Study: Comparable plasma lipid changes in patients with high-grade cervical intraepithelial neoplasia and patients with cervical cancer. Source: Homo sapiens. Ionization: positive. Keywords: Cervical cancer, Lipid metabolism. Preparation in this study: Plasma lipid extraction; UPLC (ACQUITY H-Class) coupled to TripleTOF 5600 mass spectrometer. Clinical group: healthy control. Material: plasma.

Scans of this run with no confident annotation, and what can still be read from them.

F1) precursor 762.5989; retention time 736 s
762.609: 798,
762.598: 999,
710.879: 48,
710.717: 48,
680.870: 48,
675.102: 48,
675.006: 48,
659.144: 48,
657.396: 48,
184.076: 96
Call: C42H85NO8P+; most likely C42H84NO8P as [M+H]+. No structure assigned.

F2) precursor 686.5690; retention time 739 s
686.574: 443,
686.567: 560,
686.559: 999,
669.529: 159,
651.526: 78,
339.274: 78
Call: Tentative composition C43H76NO5+. A better scan would help confirm this.

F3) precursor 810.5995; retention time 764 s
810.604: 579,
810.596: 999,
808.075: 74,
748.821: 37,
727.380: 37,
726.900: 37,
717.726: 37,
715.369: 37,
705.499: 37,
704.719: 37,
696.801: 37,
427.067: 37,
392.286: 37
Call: Tentative composition C46H85NO8P+.

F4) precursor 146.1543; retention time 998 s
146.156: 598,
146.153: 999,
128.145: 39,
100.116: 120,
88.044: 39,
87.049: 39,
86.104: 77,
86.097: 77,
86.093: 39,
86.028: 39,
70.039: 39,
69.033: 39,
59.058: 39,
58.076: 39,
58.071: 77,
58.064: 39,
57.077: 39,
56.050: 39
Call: Tentative composition C8H20NO+.
